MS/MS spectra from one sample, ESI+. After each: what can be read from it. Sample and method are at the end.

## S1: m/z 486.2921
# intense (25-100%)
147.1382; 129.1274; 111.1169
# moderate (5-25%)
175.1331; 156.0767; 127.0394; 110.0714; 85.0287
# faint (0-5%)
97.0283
C21H44NO11+; most likely C21H40O11 as [M+NH4]+. No structure assigned. Confidence 0.86. RT 2.1 min.
Fragment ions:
175.1331: C9H19O3+
147.1382: C8H19O2+
129.1274: C8H17O+
127.0394: C6H7O3+
111.1169: C8H15+
97.0283: C5H5O2+
85.0287: C4H5O2+

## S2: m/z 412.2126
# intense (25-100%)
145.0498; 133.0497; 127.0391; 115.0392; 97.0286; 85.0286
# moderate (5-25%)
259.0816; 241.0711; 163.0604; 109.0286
Tentative formulas, best first: C24H30NO5+ 0.71. Assuming C24H30NO5+: fragments: 163.0604 C6H11O5+, 145.0498 C6H9O4+, 133.0497 C5H9O4+, 127.0391 C6H7O3+, 115.0392 C5H7O3+, 109.0286 C6H5O2+, 97.0286 C5H5O2+, 85.0286 C4H5O2+. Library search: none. RT 1.9 min.

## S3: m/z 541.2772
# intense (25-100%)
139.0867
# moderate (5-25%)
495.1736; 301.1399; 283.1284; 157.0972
Fragments with one fitting formula: 157.0972 C7H13N2O2+, 139.0867 C7H11N2O+. Formula: undetermined. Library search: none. RT 2.2 min.

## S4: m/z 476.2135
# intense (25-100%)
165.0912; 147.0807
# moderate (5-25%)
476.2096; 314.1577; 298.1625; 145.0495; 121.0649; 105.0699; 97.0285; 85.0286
C21H34NO11+; most likely C21H30O11 as [M+NH4]+. No structure assigned. Confidence 0.86. RT 2.1 min.
Fragment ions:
476.2096: C21H34NO11+ precursor
165.0912: C10H13O2+
147.0807: C10H11O+
145.0495: C6H9O4+
121.0649: C8H9O+
105.0699: C8H9+
97.0285: C5H5O2+
85.0286: C4H5O2+

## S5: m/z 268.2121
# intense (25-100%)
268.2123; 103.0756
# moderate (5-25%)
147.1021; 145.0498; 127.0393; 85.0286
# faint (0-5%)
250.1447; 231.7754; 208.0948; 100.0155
C12H30NO5+; most likely C12H26O5 as [M+NH4]+. No structure assigned. This scan alone may not settle the call. Confidence 0.77. RT 2.0 min.
Fragment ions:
268.2123: C12H30NO5+ precursor
147.1021: C7H15O3+ (C5H15NO2 lost)
103.0756: C5H11O2+ (C7H19NO3 lost)
85.0286: C4H5O2+ (C8H25NO3 lost)

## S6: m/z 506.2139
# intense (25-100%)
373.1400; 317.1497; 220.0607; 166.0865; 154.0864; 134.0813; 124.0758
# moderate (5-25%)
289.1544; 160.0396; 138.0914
Fragments with one fitting formula: 154.0864 C8H12NO2+, 138.0914 C8H12NO+, 134.0813 C5H12NO3+, 124.0758 C7H10NO+. Tentative formulas, best first: C24H32N3O9+ 0.31. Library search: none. RT 2.3 min.

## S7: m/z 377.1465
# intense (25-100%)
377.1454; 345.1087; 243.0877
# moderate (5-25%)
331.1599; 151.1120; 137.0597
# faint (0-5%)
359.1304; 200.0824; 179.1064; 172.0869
[M+H]+ of C17H20N4O6; a weak lead is Riboflavin, Cc1cc2nc3c(=O)[nH]c(=O)nc-3n(CC(O)C(O)C(O)CO)c2cc1C or something close to it. Confidence 0.67. RT 2.0 min.
Fragment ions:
377.1454: C17H21N4O6+ precursor
243.0877: C12H11N4O2+ (C5H10O4 lost)
200.0824: C11H10N3O+ (C6H11NO5 lost)
179.1064: C11H15O2+ (C6H6N4O4 lost)
172.0869: C10H10N3+
151.1120: C10H15O+
137.0597: C8H9O2+
Structure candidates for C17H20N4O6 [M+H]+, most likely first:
Riboflavin, Cc1cc2nc3c(=O)[nH]c(=O)nc-3n(CC(O)C(O)C(O)CO)c2cc1C: 0.31
Cc1ccc2c(nc3c(=O)[nH]c(=O)nc-3n2CC(O)C(O)C(O)CO)c1C: 0.04
not listed: 0.65

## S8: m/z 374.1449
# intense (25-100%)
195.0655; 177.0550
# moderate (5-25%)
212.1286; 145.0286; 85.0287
[M+NH4]+ of C16H20O9; a weak lead is COc1cc(C=CC(=O)O)ccc1OC1OC(CO)C(O)C(O)C1O or something close to it. Confidence 0.61. RT 1.9 min.
Fragment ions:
212.1286: C11H18NO3+ (C5H6O6 lost)
195.0655: C10H11O4+ (C6H13NO5 lost)
177.0550: C10H9O3+ (C6H15NO6 lost)
145.0286: C9H5O2+
85.0287: C4H5O2+
Structure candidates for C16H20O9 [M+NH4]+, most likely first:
COc1cc(C=CC(=O)O)ccc1OC1OC(CO)C(O)C(O)C1O: 0.61
Feruloyl Hexoside, COc1cc(C=CC(=O)OC2OC(CO)C(O)C(O)C2O)ccc1O: 0.12
not listed: 0.27

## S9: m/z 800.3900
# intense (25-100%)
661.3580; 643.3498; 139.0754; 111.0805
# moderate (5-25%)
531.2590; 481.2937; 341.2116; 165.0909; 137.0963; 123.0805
Fragments with one fitting formula: 137.0963 C9H13O+, 123.0805 C8H11O+, 111.0805 C7H11O+. Formula: undetermined. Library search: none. RT 2.3 min.

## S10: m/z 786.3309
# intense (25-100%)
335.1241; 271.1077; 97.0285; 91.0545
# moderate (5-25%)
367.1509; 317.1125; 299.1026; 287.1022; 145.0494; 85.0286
Fragments with one fitting formula: 97.0285 C5H5O2+, 91.0545 C7H7+, 85.0286 C4H5O2+. Possible markers: 91.0545 (benzyl or tropylium). Formula: undetermined. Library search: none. RT 1.9 min.

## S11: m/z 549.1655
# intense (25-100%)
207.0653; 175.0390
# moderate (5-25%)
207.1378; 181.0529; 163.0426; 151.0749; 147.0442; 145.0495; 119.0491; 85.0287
Best ion formula, uncertain: C23H33O13S+. Confidence 0.83. RT 2.2 min.
Fragment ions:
207.1378: C13H19O2+
207.0653: C11H11O4+
181.0529: C6H13O4S+
175.0390: C10H7O3+
163.0426: C6H11O3S+
151.0749: C9H11O2+
147.0442: C9H7O2+
145.0495: C6H9O4+
119.0491: C8H7O+
85.0287: C4H5O2+

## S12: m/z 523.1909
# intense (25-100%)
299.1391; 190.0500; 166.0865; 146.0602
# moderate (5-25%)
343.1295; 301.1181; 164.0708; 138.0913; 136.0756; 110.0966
Fragments with one fitting formula: 138.0913 C8H12NO+, 136.0756 C8H10NO+, 110.0966 C7H12N+. Formula: undetermined. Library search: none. RT 2.1 min.

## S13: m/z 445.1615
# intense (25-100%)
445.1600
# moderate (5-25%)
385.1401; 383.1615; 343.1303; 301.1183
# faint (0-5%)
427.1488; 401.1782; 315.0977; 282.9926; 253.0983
Reads as metal adduct ion. Confidence 0.72. RT 2.0 min.

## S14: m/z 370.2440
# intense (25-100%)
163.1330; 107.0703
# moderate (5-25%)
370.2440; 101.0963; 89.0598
Tentative formulas, best first: C16H36NO8+ 0.85. Top candidate: [M+NH4]+ of C16H32O8. Assuming C16H36NO8+: fragment formulas: 163.1330 C8H19O3+, 107.0703 C4H11O3+, 101.0963 C6H13O+, 89.0598 C4H9O2+. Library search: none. RT 2.2 min.

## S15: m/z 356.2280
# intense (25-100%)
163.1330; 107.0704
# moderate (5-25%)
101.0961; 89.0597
Best ion formula, uncertain: C15H34NO8+. Confidence 0.70. RT 2.2 min.
Fragment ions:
163.1330: C8H19O3+ (C7H15NO5 lost)
107.0704: C4H11O3+
101.0961: C6H13O+
89.0597: C4H9O2+

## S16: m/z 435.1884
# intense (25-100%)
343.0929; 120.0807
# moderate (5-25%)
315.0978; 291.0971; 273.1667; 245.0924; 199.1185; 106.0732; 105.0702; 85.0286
Fragments with one fitting formula: 120.0807 C8H10N+, 105.0702 C8H9+, 85.0286 C4H5O2+. Possible markers: 120.0807 (phenylalanine immonium). Tentative formulas, best first: C20H27N4O7+ 0.30. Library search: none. RT 2.1 min.

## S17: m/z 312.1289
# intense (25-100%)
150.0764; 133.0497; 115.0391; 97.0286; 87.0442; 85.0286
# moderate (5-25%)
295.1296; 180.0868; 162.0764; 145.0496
Mass differences fit C5H8O4 to 180.0868, C6H10O5 to 150.0764. Fragments with one fitting formula: 162.0764 C6H12NO4+, 150.0764 C5H12NO4+, 115.0391 C5H7O3+, 97.0286 C5H5O2+, 87.0442 C4H7O2+, 85.0286 C4H5O2+. Formula: undetermined. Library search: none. RT 1.8 min.

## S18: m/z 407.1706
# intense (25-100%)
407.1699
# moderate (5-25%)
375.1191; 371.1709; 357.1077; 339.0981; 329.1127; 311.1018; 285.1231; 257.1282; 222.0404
Formula: undetermined. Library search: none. RT 2.3 min.

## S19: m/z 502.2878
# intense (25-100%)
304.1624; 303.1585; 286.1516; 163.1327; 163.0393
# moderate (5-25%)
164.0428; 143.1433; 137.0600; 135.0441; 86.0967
Fragments with one fitting formula: 163.1327 C8H19O3+, 143.1433 C9H19O+, 86.0967 C5H12N+. Possible markers: 86.0967 (leucine or isoleucine immonium). Formula: undetermined. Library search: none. RT 2.2 min.

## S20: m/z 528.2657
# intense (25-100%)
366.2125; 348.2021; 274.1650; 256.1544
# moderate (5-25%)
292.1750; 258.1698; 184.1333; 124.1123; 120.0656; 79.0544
C22H42NO13+; most likely C22H41NO13 as [M+H]+. No structure assigned. Confidence 0.84. RT 2.0 min.
Fragment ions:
366.2125: C16H32NO8+ (C6H10O5 lost)
348.2021: C16H30NO7+ (C6H12O6 lost)
292.1750: C13H26NO6+
274.1650: C13H24NO5+
258.1698: C13H24NO4+
256.1544: C13H22NO4+
184.1333: C10H18NO2+
124.1123: C8H14N+
120.0656: C4H10NO3+
79.0544: C6H7+

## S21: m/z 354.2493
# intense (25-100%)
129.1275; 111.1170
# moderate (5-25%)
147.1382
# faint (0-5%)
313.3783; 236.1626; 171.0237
Tentative formulas, best first: C16H36NO7+ 0.84. Top candidate: [M+NH4]+ of C16H32O7. Assuming C16H36NO7+: assigned ions: 147.1382 C8H19O2+, 129.1275 C8H17O+, 111.1170 C8H15+. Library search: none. RT 2.1 min.

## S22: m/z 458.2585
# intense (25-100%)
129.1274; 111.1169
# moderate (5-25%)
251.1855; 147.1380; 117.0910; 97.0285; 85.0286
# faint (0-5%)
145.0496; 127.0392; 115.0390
C19H40NO11+; most likely C19H36O11 as [M+NH4]+. No structure assigned. This scan alone may not settle the call. Confidence 0.71. RT 2.1 min.
Fragment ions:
251.1855: C12H27O5+
147.1380: C8H19O2+
145.0496: C6H9O4+
129.1274: C8H17O+
127.0392: C6H7O3+
117.0910: C6H13O2+
115.0390: C5H7O3+
111.1169: C8H15+
97.0285: C5H5O2+
85.0286: C4H5O2+
Structure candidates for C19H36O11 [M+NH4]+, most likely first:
CCCCCCCOC1OC(CO)C(OC2OC(CO)C(O)C(O)C2O)C(O)C1O: 0.23
CCCCCCCOC1OC(COC2OC(CO)C(O)C(O)C2O)C(O)C(O)C1O (in silico): 0.04
not listed: 0.73

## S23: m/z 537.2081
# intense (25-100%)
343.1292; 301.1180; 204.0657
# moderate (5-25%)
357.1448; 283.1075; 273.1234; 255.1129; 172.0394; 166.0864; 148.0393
C25H33N2O11+; most likely C25H32N2O11 as [M+H]+. No structure assigned. Confidence 0.70. RT 2.3 min.
Fragment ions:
357.1448: C19H21N2O5+ (C6H12O6 lost)
343.1292: C18H19N2O5+ (C7H14O6 lost)
301.1180: C16H17N2O4+
283.1075: C16H15N2O3+
273.1234: C15H17N2O3+
255.1129: C15H15N2O2+
204.0657: C11H10NO3+
172.0394: C10H6NO2+
166.0864: C9H12NO2+
148.0393: C8H6NO2+

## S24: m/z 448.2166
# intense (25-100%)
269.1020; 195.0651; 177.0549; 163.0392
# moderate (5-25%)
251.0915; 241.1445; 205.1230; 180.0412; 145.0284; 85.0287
Best ion formula, uncertain: C20H34NO10+. This scan alone may not settle the call. Confidence 0.67. RT 1.9 min.
Fragment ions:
269.1020: C13H17O6+ (C7H17NO4 lost)
241.1445: C13H21O4+
205.1230: C13H17O2+
195.0651: C10H11O4+
177.0549: C10H9O3+
163.0392: C9H7O3+
145.0284: C9H5O2+
85.0287: C4H5O2+

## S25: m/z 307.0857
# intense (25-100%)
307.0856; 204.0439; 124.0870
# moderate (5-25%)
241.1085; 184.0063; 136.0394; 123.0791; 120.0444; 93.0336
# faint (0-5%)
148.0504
Likely Cc1cc(C)nc(NS(=O)(=O)c2ccc(NC=O)cc2)n1 (C13H14N4O3S, [M+H]+). Likely class: Benzene and substituted derivatives. Confidence 0.73. RT 2.0 min.
Fragment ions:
307.0856: C13H15N4O3S+ precursor
241.1085: C13H13N4O+ (H2O2S lost)
204.0439: C6H10N3O3S+ (C7H5N lost)
184.0063: C7H6NO3S+ from *S(=O)(=O)c1ccc(NC=O)cc1
148.0504: C7H6N3O+ (C6H9NO2S lost)
136.0394: C7H6NO2+ (C6H9N3OS lost)
124.0870: C6H10N3+ from *Nc1nc(C)cc(C)n1
123.0791: C6H9N3+•
120.0444: C7H6NO+ from *c1ccc(NC=O)cc1
93.0336: C6H5O+
Structure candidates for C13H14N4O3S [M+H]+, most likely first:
Cc1cc(C)nc(NS(=O)(=O)c2ccc(NC=O)cc2)n1: 0.73
not listed: 0.27

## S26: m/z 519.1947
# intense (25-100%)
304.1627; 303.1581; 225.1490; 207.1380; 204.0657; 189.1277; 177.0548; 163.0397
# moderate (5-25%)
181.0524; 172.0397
Formula: undetermined. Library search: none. RT 2.2 min.

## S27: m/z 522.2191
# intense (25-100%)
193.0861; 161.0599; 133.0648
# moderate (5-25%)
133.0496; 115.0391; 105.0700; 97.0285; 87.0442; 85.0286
[M+NH4]+ of C22H32O13; a weak lead is COc1cc(C=CCO)cc(OC)c1OC1OC(CO)C(O)C(O)C1OC1OCC(O)(CO)C1O or something close to it. Confidence 0.53. RT 1.8 min.
Fragment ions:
193.0861: C11H13O3+
161.0599: C10H9O2+
133.0648: C9H9O+
133.0496: C5H9O4+
115.0391: C5H7O3+
105.0700: C8H9+
97.0285: C5H5O2+
87.0442: C4H7O2+
85.0286: C4H5O2+
Structure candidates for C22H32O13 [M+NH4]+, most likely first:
Tinosinen, COc1cc(C=CCO)cc(OC)c1OC1OC(CO)C(O)C(OC2OCC(O)(CO)C2O)C1O: 0.28
COc1cc(C=CCO)cc(OC)c1OC1OC(CO)C(O)C(O)C1OC1OCC(O)(CO)C1O: 0.19
COc1cc(C=CCO)cc(OC2OC(CO)C(O)C(O)C2OC2OCC(O)(CO)C2O)c1OC: 0.05
COc1cc(C=CCO)cc(OC)c1OC1OCC(O)(COC2OC(CO)C(O)C(O)C2O)C1O: 0.05
COc1cc(C=CCO)cc(OC)c1OC1OC(COC2OCC(O)(CO)C2O)C(O)C(O)C1O: 0.05
not listed: 0.38

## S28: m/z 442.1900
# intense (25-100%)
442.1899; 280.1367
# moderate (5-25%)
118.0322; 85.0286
Mass differences fit C6H10O5 to 280.1367. Tentative formulas, best first: C21H32NO7S+ 0.56. Assuming C21H32NO7S+: fragments: 280.1367 C15H22NO2S+, 85.0286 C4H5O2+. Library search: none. RT 1.9 min.

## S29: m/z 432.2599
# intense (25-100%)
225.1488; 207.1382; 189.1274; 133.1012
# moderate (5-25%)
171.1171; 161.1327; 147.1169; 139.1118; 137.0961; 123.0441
Best ion formula, uncertain: C21H38NO8+. The call may need more than this one scan. Confidence 0.60. RT 2.3 min.
Fragment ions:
225.1488: C13H21O3+
207.1382: C13H19O2+
189.1274: C13H17O+
171.1171: C13H15+
161.1327: C12H17+
147.1169: C11H15+
139.1118: C9H15O+
137.0961: C9H13O+
133.1012: C10H13+
123.0441: C7H7O2+

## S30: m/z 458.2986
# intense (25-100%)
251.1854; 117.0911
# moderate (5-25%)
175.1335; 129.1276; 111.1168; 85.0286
Fragments with one fitting formula: 129.1276 C8H17O+, 117.0911 C6H13O2+, 111.1168 C8H15+, 85.0286 C4H5O2+. Formula: undetermined. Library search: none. RT 2.2 min.

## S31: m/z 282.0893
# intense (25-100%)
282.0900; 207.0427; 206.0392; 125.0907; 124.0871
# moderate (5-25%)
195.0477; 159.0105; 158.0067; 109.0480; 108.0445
Fragments with one fitting formula: 124.0871 C6H10N3+, 108.0445 C6H6NO+. Formula: undetermined. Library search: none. RT 2.0 min.

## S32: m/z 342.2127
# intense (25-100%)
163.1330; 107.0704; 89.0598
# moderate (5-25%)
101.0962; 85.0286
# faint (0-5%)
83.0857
Likely CCCCOCCOCCOC1OC(CO)C(O)C(O)C1O or a close isomer (C14H28O8, [M+NH4]+). Likely class: Organooxygen compounds. Confidence 0.74. RT 2.2 min.
Fragment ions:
163.1330: C8H19O3+ (C6H13NO5 lost)
107.0704: C4H11O3+
101.0962: C6H13O+
89.0598: C4H9O2+
85.0286: C4H5O2+
83.0857: C6H11+
Structure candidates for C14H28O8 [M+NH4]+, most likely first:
CCCCOCCOCCOC1OC(CO)C(O)C(O)C1O: 0.74
not listed: 0.26

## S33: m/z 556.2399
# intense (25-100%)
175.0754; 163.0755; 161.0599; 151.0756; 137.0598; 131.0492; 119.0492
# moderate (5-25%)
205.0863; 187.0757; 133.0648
[M+NH4]+ of C26H34O12; a weak lead is COc1cc(C(OC2OC(CO)C(O)C(O)C2O)C(CO)Oc2ccc(C=CCO)cc2OC)ccc1O or something close to it. Confidence 0.53. RT 2.0 min.
Fragment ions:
205.0863: C12H13O3+
187.0757: C12H11O2+
175.0754: C11H11O2+
163.0755: C10H11O2+
161.0599: C10H9O2+
151.0756: C9H11O2+
137.0598: C8H9O2+
133.0648: C9H9O+
131.0492: C9H7O+
119.0492: C8H7O+
Structure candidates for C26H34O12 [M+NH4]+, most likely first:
Citrusin A, COc1cc(C=CCO)ccc1OC(CO)C(O)c1ccc(OC2OC(CO)C(O)C(O)C2O)c(OC)c1: 0.30
COc1ccc(C(OC2OC(CO)C(O)C(O)C2O)C(CO)Oc2ccc(C=CCO)cc2OC)cc1O: 0.13
COc1cc(C(OC2OC(CO)C(O)C(O)C2O)C(CO)Oc2ccc(C=CCO)cc2OC)ccc1O: 0.11
COc1cc(C(O)C(CO)Oc2ccc(C=CCOC3OC(CO)C(O)C(O)C3O)cc2OC)ccc1O: 0.07
COc1cc(C(O)C(COC2OC(CO)C(O)C(O)C2O)Oc2ccc(C=CCO)cc2OC)ccc1O: 0.07
not listed: 0.32

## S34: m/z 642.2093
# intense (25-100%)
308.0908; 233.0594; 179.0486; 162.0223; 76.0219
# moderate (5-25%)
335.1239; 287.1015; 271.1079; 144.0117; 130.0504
Best ion formula, uncertain: C26H36N5O12S+. Confidence 0.62. RT 1.8 min.
Fragment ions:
162.0223: C5H8NO3S+
144.0117: C5H6NO2S+
130.0504: C5H8NO3+
76.0219: C2H6NS+

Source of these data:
Species: Cucumis melo
Acquired on: Q Exactive
Treatment: Bacillus FZB42
Material: leaf 6
Dataset: bacterized plants
